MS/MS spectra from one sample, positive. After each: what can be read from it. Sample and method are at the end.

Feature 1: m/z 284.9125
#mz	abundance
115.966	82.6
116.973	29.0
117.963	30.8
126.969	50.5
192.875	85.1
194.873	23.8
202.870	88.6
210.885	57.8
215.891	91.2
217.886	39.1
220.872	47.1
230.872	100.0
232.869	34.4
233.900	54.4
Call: Reads as inorganic or metal-containing ion. It comes off at 10.9 min.

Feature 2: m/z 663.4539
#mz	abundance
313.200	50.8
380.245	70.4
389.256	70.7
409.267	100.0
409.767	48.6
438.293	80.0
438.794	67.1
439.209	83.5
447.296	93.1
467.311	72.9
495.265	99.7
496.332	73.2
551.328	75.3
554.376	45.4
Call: Ion formula C42H64O4P+; adduct and structure open. A better scan would help confirm this. It comes off at 11.5 min.

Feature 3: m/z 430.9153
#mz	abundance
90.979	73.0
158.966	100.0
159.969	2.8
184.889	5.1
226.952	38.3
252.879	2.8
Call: Reads as inorganic or metal-containing ion. It comes off at 12.1 min.

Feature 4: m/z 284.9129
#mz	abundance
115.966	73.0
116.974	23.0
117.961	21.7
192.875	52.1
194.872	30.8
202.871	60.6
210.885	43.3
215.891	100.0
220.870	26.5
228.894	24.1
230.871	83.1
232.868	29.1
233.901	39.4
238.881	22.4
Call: Reads as inorganic or metal-containing ion. It comes off at 10.4 min.

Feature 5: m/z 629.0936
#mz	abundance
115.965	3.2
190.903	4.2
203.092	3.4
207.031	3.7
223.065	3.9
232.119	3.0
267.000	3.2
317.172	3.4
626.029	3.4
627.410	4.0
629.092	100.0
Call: Reads as siloxane background ion. A better scan would help confirm this. It comes off at 10.7 min.

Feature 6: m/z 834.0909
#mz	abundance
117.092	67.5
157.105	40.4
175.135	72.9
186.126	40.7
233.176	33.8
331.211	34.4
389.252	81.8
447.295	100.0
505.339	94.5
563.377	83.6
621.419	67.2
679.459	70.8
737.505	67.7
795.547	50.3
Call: Unassigned. It comes off at 10.1 min.

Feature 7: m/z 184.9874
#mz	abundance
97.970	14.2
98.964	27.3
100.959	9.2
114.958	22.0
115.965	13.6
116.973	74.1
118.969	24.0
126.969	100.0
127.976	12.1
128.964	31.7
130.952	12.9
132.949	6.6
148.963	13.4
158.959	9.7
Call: Reads as inorganic or metal-containing ion. It comes off at 12.2 min.

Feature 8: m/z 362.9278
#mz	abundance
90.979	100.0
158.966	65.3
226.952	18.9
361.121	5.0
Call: Likely salt cluster ion: C2H9O10SNa6+. It comes off at 12.2 min.

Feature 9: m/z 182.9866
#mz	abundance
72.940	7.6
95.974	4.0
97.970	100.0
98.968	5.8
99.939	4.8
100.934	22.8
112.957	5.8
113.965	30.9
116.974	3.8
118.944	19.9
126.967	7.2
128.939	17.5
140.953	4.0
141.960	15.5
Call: Reads as inorganic or metal-containing ion. It comes off at 12.4 min.

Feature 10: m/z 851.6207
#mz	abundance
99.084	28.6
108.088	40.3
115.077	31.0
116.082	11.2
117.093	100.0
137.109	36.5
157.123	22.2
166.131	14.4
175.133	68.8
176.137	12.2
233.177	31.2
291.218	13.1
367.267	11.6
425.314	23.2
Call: Small ions: 137.109 C8H13N2+, 117.093 C6H13O2+. It comes off at 10.4 min.

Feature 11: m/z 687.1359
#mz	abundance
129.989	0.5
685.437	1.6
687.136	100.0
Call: Reads as inorganic or metal-containing ion. A better scan would help confirm this. It comes off at 11.7 min.

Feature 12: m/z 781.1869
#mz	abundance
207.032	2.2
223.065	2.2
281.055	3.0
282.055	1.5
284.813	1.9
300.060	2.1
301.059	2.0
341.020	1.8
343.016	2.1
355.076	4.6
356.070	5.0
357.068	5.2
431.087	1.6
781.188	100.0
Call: Reads as siloxane background ion. It comes off at 10.1 min.

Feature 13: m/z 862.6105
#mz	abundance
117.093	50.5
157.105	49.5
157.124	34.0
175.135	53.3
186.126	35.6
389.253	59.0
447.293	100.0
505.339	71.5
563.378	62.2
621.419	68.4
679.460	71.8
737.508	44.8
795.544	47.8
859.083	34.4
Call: Small ions: 117.093 C6H13O2+. It comes off at 10.3 min.

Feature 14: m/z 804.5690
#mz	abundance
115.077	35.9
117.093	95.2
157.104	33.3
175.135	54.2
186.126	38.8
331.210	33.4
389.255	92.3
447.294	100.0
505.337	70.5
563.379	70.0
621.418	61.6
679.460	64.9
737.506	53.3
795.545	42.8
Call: Small ions: 117.093 C6H13O2+, 115.077 C6H11O2+. It comes off at 9.9 min.

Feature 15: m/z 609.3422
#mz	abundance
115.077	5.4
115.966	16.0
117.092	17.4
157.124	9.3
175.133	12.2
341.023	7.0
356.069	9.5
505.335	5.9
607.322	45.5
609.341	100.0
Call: Reads as siloxane background ion. A better scan would help confirm this. It comes off at 10.9 min.

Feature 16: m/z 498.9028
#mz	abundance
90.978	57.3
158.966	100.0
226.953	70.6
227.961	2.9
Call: Likely salt cluster ion: C7H3O10F6Na6+. It comes off at 12.2 min.

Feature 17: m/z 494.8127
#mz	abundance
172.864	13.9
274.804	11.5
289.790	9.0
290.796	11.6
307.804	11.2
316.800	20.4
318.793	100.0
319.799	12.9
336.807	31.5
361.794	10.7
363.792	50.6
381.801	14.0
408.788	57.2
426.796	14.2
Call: Reads as inorganic or metal-containing ion. It comes off at 11.1 min.

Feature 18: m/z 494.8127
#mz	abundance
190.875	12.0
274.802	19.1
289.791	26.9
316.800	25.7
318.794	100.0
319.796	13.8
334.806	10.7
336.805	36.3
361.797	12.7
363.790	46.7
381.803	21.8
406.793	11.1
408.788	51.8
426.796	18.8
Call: Reads as inorganic or metal-containing ion. It comes off at 10.6 min.

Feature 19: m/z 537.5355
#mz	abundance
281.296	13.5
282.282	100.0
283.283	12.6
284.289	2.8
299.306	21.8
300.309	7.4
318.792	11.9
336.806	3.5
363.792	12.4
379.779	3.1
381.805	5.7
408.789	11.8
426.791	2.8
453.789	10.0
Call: Tentatively N-[2-(hexadecanoylamino)ethyl]hexadecanamide, CCCCCCCCCCCCCCCC(=O)NCCNC(=O)CCCCCCCCCCCCCCC or a related isomer (C34H68N2O2, [M+H]+). Likely class: Fatty Acyls. A better scan would help confirm this. It comes off at 11.4 min.
Candidates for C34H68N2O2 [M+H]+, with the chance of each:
- N-[2-(hexadecanoylamino)ethyl]hexadecanamide, CCCCCCCCCCCCCCCC(=O)NCCNC(=O)CCCCCCCCCCCCCCC 0.59
- other 0.41
Assigned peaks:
- 281.296 = C18H37N2+
- 282.282 = C18H36NO+
- 299.306 = C18H39N2O+

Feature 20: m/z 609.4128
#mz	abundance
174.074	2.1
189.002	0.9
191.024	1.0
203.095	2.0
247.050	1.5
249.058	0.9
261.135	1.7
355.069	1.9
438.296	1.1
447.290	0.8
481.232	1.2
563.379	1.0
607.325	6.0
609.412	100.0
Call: Reads as siloxane background ion. A better scan would help confirm this. It comes off at 10.6 min.

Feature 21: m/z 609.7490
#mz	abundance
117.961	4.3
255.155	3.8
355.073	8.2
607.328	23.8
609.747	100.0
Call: Reads as siloxane background ion. A better scan would help confirm this. It comes off at 10.5 min.

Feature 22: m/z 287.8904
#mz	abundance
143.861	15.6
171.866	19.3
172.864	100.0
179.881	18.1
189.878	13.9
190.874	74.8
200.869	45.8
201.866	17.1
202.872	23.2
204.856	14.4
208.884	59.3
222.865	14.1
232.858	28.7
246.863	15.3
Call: Reads as inorganic or metal-containing ion. It comes off at 12.3 min.

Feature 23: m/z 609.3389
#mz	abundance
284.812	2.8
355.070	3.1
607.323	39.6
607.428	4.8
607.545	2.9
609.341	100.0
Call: Best ion formula, uncertain: C34H50NaO8+. A better scan would help confirm this. It comes off at 10.0 min.

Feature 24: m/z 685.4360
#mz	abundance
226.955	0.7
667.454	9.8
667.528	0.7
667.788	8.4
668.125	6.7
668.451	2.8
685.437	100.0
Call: Ion formula C42H63NaO4P+; adduct and structure open. Another ion of the same compound would help confirm this. It comes off at 11.5 min.

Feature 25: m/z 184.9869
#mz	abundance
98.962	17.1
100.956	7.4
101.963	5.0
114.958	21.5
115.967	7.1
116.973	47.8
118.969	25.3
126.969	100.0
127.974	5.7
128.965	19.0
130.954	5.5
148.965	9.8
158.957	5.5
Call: Reads as inorganic or metal-containing ion. It comes off at 11.2 min.

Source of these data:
Species: Homo sapiens
Acquired on: maXis
Study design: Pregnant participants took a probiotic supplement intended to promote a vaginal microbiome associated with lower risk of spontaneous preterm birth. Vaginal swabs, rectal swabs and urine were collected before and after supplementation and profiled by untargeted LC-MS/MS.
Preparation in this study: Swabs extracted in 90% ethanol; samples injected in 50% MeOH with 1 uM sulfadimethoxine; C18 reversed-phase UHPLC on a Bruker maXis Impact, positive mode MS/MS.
Material: vaginal swab
Treatment: after probiotic supplement
Method: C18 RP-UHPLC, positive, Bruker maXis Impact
Clinical group: pregnant
Dataset: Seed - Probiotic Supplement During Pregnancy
Tags: vaginal swabs, rectal swabs, urine, probiotic, pregnant
Accession: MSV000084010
